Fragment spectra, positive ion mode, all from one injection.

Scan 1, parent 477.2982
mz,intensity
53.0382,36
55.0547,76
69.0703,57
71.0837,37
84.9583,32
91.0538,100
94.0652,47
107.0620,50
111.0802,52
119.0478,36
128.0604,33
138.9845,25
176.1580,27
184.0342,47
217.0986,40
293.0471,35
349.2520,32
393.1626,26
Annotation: The ion is C29H42NaO4+. A better scan would help confirm this. It comes off at 456 s.

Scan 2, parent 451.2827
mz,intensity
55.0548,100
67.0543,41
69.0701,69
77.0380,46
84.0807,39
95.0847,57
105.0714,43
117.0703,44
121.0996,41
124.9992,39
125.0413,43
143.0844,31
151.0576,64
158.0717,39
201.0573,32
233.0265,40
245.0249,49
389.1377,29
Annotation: Small ions: 143.0844 C11H11+, 117.0703 C9H9+, 95.0847 C7H11+, 84.0807 C5H10N+, 77.0380 C6H5+, 69.0701 C5H9+, 67.0543 C5H7+, 55.0548 C4H7+. Often a marker: 84.0807 (lysine or pipecolate immonium); isomers are possible. Formula: undetermined. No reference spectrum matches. It comes off at 442 s.

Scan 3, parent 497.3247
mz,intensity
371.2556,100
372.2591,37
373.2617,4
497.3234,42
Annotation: C29H46NaO5+; most likely C29H46O5 as [M+Na]+. No structure assigned. Confidence 0.75. It comes off at 436 s.

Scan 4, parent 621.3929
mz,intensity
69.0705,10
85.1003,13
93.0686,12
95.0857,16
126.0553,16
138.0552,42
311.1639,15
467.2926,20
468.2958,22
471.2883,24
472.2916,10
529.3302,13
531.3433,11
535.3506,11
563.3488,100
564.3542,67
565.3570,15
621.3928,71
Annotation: Small ions: 138.0552 C7H8NO2+, 126.0553 C6H8NO2+, 95.0857 C7H11+, 85.1003 C6H13+, 69.0705 C5H9+. Formula: undetermined. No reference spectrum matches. It comes off at 434 s.

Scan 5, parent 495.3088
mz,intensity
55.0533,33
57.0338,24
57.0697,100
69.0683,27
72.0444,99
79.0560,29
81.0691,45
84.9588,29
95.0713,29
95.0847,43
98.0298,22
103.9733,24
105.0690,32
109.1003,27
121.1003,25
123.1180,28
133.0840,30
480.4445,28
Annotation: Small ions: 121.1003 C9H13+, 109.1003 C8H13+, 105.0690 C8H9+, 95.0847 C7H11+, 81.0691 C6H9+, 72.0444 C3H6NO+, 57.0697 C4H9+, 57.0338 C3H5O+, 55.0533 C4H7+. Formula: undetermined. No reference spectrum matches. It comes off at 469 s.

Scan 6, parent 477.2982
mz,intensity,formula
55.0547,87,C4H7+
57.0337,65,
57.0694,45,C4H9+
67.0543,100,C5H7+
68.0498,42,C4H6N+
69.0704,40,C5H9+
93.0699,56,C7H9+
94.0631,42,C4H9NNa+
95.0868,41,
98.0336,33,
106.0710,51,
112.0511,55,
119.0834,64,
132.0817,42,
133.0990,62,
139.0630,38,
180.0867,34,
367.2167,41,C26H27N2+ (C4H11N2Na lost)
Annotation: Ion formula probably C30H38N4Na+. Confidence 0.55. It comes off at 455 s.
Ranked candidates for C30H38N4 [M+Na]+: quindecamine, Cc1cc(NCCCCCCCCCCNc2cc(C)nc3ccccc23)c2ccccc2n1, p=49%; other, p=51%

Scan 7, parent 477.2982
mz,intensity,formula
57.0696,40,C4H9+
64.0144,11,
67.0547,20,C5H7+
69.0707,49,
71.0858,12,C5H11+
83.0846,16,C6H11+
109.1010,19,C8H13+
111.0798,13,C7H11O+
125.0948,11,C8H13O+
131.0454,35,
133.0998,18,C10H13+
147.0800,11,C10H11O+
177.0909,13,C11H13O2+
204.1458,13,
284.1542,11,
369.2383,100,C22H34NaO3+ (C7H8O lost)
370.2437,31,
477.2986,100,C29H42NaO4+ (precursor)
Annotation: C29H42NaO4+; most likely C29H42O4 as [M+Na]+. No structure assigned. A better scan would help confirm this. Confidence 0.90. It comes off at 455 s.

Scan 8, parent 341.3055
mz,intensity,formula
55.0546,23,C4H7+
57.0336,28,C3H5O+
57.0699,100,C4H9+
58.0731,9,
59.0370,9,
59.0787,9,
60.0794,10,
67.0545,20,C5H7+
69.0705,14,C5H9+
71.0850,24,C5H11+
81.0695,20,C6H9+
83.0849,13,C6H11+
89.0592,9,
121.0643,9,C8H9O+
135.0790,9,
141.0003,9,
141.0627,9,
143.0847,9,
Annotation: Tentatively the lipid MG 18:0 (C21H42O4, [M+H-H2O]+). Confidence 0.54. It comes off at 466 s.

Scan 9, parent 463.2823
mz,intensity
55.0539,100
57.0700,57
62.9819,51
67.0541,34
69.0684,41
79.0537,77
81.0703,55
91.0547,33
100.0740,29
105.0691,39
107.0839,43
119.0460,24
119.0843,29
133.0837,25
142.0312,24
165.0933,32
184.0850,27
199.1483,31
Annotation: Small ions: 119.0843 C9H11+, 105.0691 C8H9+, 91.0547 C7H7+, 81.0703 C6H9+, 79.0537 C6H7+, 67.0541 C5H7+, 57.0700 C4H9+, 55.0539 C4H7+. Often a marker: 91.0547 (benzyl or tropylium); isomers are possible. Formula: undetermined. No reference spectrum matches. It comes off at 451 s.

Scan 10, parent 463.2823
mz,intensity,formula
55.0544,13,C4H7+
62.9809,10,
69.0694,17,C5H9+
98.0602,15,
109.0991,22,
131.0462,33,C7H8NaO+
133.1015,16,C10H13+
151.1481,13,C11H19+
157.1004,22,C12H13+
159.0813,16,
177.0907,10,C11H13O2+
186.1277,17,
242.9535,16,
261.0948,12,
283.0368,10,
355.2239,100,
356.2274,60,
463.2820,60,C28H40NaO4+ (precursor)
Annotation: Ion formula probably C28H40NaO4+. Confidence 0.70. It comes off at 449 s.
Ranked candidates for C28H40O4 [M+Na]+: Jiangxienone, CC(C)C(C)C=CC(C)C1CCC2C(=CC(=O)OC3(C)CCC=CC3=O)C(=O)CCC21C, p=38%; CC(C)C(C)CCC(C)C1C=CC2C(=CC(=O)OC3(C)CCC=CC3=O)C(=O)CCC21C (in silico), p=5%; other, p=57%

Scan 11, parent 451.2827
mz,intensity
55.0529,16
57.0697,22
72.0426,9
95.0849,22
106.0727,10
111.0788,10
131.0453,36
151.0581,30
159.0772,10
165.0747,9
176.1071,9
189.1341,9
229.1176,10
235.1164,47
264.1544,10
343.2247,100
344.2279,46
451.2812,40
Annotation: Small ions: 95.0849 C7H11+, 57.0697 C4H9+. Formula: undetermined. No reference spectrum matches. It comes off at 442 s.

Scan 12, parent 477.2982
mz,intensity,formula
81.0696,21,C6H9+
83.0854,17,C6H11+
87.0438,14,C4H7O2+
109.1014,16,C8H13+
131.0456,22,C7H8NaO+
133.0553,17,
135.0421,18,C6H8NaO2+
155.0707,13,C8H11O3+
181.1199,14,C9H18NaO2+
185.0392,16,
201.0022,18,
293.0446,18,
294.0453,17,
352.2372,19,
369.2382,100,C22H34NaO3+ (C7H8O lost)
370.2434,36,
402.0589,18,
477.2957,37,C29H42NaO4+ (precursor)
Annotation: C29H42NaO4+; most likely C29H42O4 as [M+Na]+. No structure assigned. A better scan would help confirm this. Confidence 0.90. It comes off at 456 s.

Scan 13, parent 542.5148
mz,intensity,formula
55.0543,8,C4H7+
56.0494,8,C3H6N+
57.0699,12,C4H9+
60.0445,100,C2H6NO+
67.0542,10,C5H7+
68.0488,6,C4H6N+
69.0696,11,C5H9+
71.0852,10,C5H11+
74.0596,29,C3H8NO+
81.0696,13,C6H9+
95.0855,11,C7H11+
97.1008,7,C7H13+
240.2694,6,
252.2657,7,
266.2498,8,
284.2944,66,C18H38NO+
285.2979,14,
298.3094,13,C19H40NO+
Annotation: Tentatively the lipid Cer 33:0;O3 (C33H67NO4, [M+H]+). Confidence 0.58. It comes off at 463 s.

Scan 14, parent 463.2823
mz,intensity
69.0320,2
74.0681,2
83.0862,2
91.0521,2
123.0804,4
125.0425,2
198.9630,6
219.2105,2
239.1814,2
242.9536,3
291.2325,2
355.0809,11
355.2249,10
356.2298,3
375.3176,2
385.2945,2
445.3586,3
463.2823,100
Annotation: C28H40NaO4+; most likely C28H40O4 as [M+Na]+. No structure assigned. It comes off at 451 s.

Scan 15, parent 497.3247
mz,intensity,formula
55.0534,60,C4H7+
57.0693,100,C4H9+
67.0543,53,C5H7+
69.0331,39,C4H5O+
71.0109,42,CH4NaO2+
81.0680,49,
84.0521,43,
90.9754,47,
109.0639,33,C7H9O+
112.0767,35,
119.0855,52,C9H11+
125.0933,35,C6H14NaO+
137.0938,33,C7H14NaO+
143.0856,54,C11H11+
210.1307,41,
217.1009,36,C17H13+
219.0986,37,C11H16NaO3+
311.2481,42,
Annotation: C29H46NaO5+; most likely C29H46O5 as [M+Na]+. No structure assigned. A better scan would help confirm this. Confidence 0.70. It comes off at 441 s.

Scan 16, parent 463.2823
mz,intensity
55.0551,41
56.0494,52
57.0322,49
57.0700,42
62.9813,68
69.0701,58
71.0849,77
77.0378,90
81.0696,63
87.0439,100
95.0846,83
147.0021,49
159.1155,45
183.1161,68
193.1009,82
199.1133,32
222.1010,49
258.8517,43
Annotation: Small ions: 159.1155 C12H15+, 95.0846 C7H11+, 87.0439 C4H7O2+, 81.0696 C6H9+, 77.0378 C6H5+, 71.0849 C5H11+, 69.0701 C5H9+, 57.0700 C4H9+, 56.0494 C3H6N+. Formula: undetermined. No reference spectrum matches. It comes off at 448 s.

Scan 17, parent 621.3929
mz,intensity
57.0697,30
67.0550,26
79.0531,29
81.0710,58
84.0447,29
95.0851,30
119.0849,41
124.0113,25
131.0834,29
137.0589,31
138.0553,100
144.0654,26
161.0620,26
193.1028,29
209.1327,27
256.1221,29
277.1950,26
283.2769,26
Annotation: Small ions: 144.0654 C6H10NO3+, 138.0553 C7H8NO2+, 119.0849 C9H11+, 95.0851 C7H11+, 84.0447 C4H6NO+, 57.0697 C4H9+. Often a marker: 84.0447 (glutamate or glutamine fragment); isomers are possible. Formula: undetermined. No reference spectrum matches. It comes off at 434 s.

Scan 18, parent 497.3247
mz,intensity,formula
55.0546,50,C4H7+
57.0328,49,C3H5O+
65.0366,38,
67.0548,49,C5H7+
69.0706,100,C5H9+
71.0856,34,C5H11+
79.0540,44,C6H7+
80.0481,63,
81.0681,48,
82.0639,35,
85.0647,35,C5H9O+
93.0684,42,
95.0838,49,
99.9814,43,
204.1130,40,C13H16O2+•
223.1080,51,C14H16NaO+
223.1492,37,
233.1257,33,
Annotation: C29H46NaO5+; most likely C29H46O5 as [M+Na]+. No structure assigned. A better scan would help confirm this. Confidence 0.70. It comes off at 436 s.

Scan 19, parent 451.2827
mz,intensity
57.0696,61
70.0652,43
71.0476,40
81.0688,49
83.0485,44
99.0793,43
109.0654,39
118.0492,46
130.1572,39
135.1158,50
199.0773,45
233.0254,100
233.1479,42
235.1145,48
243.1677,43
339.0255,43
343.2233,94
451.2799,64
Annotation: Small ions: 135.1158 C10H15+, 118.0492 C4H8NO3+, 109.0654 C7H9O+, 81.0688 C6H9+, 70.0652 C4H8N+, 57.0696 C4H9+. Often a marker: 70.0652 (proline immonium); isomers are possible. Formula: undetermined. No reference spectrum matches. It comes off at 443 s.

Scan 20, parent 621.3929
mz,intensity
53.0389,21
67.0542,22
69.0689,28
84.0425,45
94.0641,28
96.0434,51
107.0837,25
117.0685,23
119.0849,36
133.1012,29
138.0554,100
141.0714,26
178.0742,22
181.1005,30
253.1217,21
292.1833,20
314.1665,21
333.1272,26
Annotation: Small ions: 138.0554 C7H8NO2+, 133.1012 C10H13+, 119.0849 C9H11+, 94.0641 C6H8N+, 69.0689 C5H9+, 67.0542 C5H7+, 53.0389 C4H5+. Formula: undetermined. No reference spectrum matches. It comes off at 432 s.

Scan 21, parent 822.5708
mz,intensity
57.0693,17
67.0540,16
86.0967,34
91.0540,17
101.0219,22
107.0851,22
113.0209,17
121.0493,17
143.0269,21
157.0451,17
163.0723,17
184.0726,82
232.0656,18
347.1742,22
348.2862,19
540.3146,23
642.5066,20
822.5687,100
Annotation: Mass differences fit C6H12O6 to 642.5066. Small ions: 107.0851 C8H11+, 91.0540 C7H7+, 86.0967 C5H12N+, 67.0540 C5H7+, 57.0693 C4H9+. Often a marker: 91.0540 (benzyl or tropylium); isomers are possible. Formula: undetermined. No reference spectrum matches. It comes off at 431 s.

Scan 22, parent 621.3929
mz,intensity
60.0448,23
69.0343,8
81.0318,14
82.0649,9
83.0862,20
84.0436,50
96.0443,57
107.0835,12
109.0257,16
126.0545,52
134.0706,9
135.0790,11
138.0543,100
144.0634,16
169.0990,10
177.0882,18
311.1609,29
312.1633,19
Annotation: Small ions: 134.0706 C7H8N3+, 96.0443 C5H6NO+, 84.0436 C4H6NO+, 83.0862 C6H11+, 82.0649 C5H8N+, 60.0448 C2H6NO+. Often a marker: 84.0436 (glutamate or glutamine fragment); isomers are possible. Formula: undetermined. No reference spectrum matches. It comes off at 446 s.

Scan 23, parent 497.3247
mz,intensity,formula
55.0546,43,C4H7+
57.0689,100,C4H9+
58.0732,43,
71.0858,45,C5H11+
83.0669,48,
93.0277,34,
97.1001,56,C7H13+
98.9843,59,
109.1002,46,C8H13+
117.0680,35,
119.0860,43,C9H11+
137.1302,43,
141.0693,46,C11H9+
145.0988,65,
157.1021,50,
167.0690,65,C9H11O3+
211.1103,39,C15H15O+
289.1800,38,C18H25O3+
Annotation: C29H46NaO5+; most likely C29H46O5 as [M+Na]+. No structure assigned. A better scan would help confirm this. Confidence 0.70. It comes off at 434 s.

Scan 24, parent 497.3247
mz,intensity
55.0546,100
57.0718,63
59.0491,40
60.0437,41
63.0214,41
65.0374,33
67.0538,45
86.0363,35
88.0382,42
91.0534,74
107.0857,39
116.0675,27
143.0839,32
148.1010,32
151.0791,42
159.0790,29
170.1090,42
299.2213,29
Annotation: Small ions: 107.0857 C8H11+, 91.0534 C7H7+, 88.0382 C3H6NO2+, 67.0538 C5H7+, 60.0437 C2H6NO+, 59.0491 C3H7O+, 55.0546 C4H7+. Often a marker: 91.0534 (benzyl or tropylium); isomers are possible. Formula: undetermined. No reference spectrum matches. It comes off at 439 s.

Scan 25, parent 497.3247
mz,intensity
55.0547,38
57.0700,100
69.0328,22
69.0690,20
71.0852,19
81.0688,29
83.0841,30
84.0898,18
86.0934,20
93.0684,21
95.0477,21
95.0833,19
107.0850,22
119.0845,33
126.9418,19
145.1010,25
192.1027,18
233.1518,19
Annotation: Small ions: 145.1010 C11H13+, 119.0845 C9H11+, 107.0850 C8H11+, 81.0688 C6H9+, 71.0852 C5H11+, 69.0690 C5H9+, 57.0700 C4H9+, 55.0547 C4H7+. Formula: undetermined. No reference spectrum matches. It comes off at 439 s.

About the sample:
Organism or sample type: Tunicata
MS platform: 6545 Q-TOF LC/MS
Preparation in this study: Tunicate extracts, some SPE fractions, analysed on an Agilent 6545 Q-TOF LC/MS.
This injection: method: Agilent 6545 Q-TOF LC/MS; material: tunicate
Title: South African Tunicate 2018 collection in Algoa Bay
